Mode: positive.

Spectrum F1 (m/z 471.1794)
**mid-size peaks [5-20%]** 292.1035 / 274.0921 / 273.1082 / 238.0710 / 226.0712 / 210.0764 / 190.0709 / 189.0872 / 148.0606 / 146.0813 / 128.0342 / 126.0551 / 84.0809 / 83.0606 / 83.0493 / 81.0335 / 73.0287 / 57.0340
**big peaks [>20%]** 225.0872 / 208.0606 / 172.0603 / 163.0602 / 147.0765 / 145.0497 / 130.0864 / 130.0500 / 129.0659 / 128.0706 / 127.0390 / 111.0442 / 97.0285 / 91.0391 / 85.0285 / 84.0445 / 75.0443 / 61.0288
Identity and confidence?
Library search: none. Ranked ion formulas (unconfirmed): C21H31N2O8S+ 0.49. By mass alone: 163.0602 C6H11O5+, 148.0606 C5H10NO4+, 147.0765 C5H11N2O3+, 146.0813 C6H12NO3+, 145.0497 C6H9O4+, 130.0864 C6H12NO2+, 130.0500 C5H8NO3+, 129.0659 C5H9N2O2+, 128.0706 C6H10NO2+, 128.0342 C5H6NO3+, 127.0390 C6H7O3+, 126.0551 C6H8NO2+, 111.0442 C6H7O2+, 97.0285 C5H5O2+, 91.0391 C3H7O3+, 85.0285 C4H5O2+, 84.0809 C5H10N+, 84.0445 C4H6NO+, 83.0606 C4H7N2+, 83.0493 C5H7O+, 81.0335 C5H5O+, 75.0443 C3H7O2+, 73.0287 C3H5O2+, 61.0288 C2H5O2+, 57.0340 C3H5O+. Elutes at 0.4 min.

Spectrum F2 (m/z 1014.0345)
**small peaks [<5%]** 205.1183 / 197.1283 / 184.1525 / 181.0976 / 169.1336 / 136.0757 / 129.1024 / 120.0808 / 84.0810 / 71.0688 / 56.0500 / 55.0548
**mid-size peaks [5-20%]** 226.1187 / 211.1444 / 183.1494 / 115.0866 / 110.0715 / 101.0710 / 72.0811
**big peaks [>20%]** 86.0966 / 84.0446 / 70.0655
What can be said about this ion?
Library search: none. No formula scored well. By mass alone: 115.0866 C5H11N2O+, 110.0715 C5H8N3+, 101.0710 C4H9N2O+, 86.0966 C5H12N+, 84.0446 C4H6NO+, 72.0811 C4H10N+, 70.0655 C4H8N+. Elutes at 4.0 min.

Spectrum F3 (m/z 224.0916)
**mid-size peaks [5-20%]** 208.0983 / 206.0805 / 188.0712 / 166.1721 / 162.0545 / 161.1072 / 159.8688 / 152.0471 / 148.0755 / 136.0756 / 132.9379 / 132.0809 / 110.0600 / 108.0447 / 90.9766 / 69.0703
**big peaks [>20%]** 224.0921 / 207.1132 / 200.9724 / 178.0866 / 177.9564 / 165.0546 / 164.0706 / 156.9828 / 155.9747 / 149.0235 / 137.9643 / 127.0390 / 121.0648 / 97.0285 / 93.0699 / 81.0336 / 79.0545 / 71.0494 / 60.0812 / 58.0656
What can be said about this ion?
Composition C11H14NO4+; not identified further. Elutes at 0.2 min.
Peaks:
224.0921 C11H14NO4+ precursor
206.0805 C11H12NO3+ loss of H2O
188.0712 C11H10NO2+ loss of 2 H2O
178.0866 C10H12NO2+ loss of CH2O2
165.0546 C9H9O3+ loss of C2H5NO
164.0706 C9H10NO2+ loss of C2H4O2
162.0545 C9H8NO2+ loss of C2H6O2
152.0471 C8H8O3+•
149.0235 C8H5O3+ loss of C3H9NO
148.0755 C9H10NO+ loss of C2H4O3
136.0756 C8H10NO+ loss of C3H4O3
132.0809 C9H10N+ loss of C2H4O4
127.0390 C6H7O3+ loss of C5H7NO
121.0648 C8H9O+
110.0600 C6H8NO+
108.0447 C6H6NO+
97.0285 C5H5O2+
93.0699 C7H9+
81.0336 C5H5O+
79.0545 C6H7+
71.0494 C4H7O+
69.0703 C5H9+
60.0812 C3H10N+
58.0656 C3H8N+

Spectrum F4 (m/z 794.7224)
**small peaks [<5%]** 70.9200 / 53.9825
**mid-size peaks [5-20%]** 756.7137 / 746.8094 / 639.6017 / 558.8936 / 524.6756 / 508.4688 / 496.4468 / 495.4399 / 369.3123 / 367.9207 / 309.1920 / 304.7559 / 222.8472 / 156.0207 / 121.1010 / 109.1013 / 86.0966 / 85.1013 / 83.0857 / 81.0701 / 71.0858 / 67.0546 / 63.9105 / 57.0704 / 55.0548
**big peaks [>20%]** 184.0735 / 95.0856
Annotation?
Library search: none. No formula scored well. By mass alone: 121.1010 C9H13+, 109.1013 C8H13+, 95.0856 C7H11+, 86.0966 C5H12N+, 85.1013 C6H13+, 83.0857 C6H11+, 81.0701 C6H9+, 71.0858 C5H11+, 67.0546 C5H7+. Elutes at 6.7 min.

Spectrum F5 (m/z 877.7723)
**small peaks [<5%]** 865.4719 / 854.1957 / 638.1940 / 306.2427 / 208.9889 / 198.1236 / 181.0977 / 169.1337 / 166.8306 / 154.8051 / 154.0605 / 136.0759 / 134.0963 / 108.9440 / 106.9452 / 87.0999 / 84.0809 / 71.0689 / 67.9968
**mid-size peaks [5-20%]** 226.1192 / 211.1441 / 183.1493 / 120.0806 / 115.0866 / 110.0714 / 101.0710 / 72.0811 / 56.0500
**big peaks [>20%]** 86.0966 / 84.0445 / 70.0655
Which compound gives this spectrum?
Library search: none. No formula scored well. By mass alone: 120.0806 C8H10N+, 115.0866 C5H11N2O+, 110.0714 C5H8N3+, 101.0710 C4H9N2O+, 86.0966 C5H12N+, 84.0445 C4H6NO+, 72.0811 C4H10N+, 70.0655 C4H8N+, 56.0500 C3H6N+. Elutes at 3.8 min.

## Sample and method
Organism: Homo sapiens
Mass spectrometer: Q Exactive
Study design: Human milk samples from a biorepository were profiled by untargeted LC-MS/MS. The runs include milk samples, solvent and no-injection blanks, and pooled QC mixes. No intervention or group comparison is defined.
Material: human milk
Accession: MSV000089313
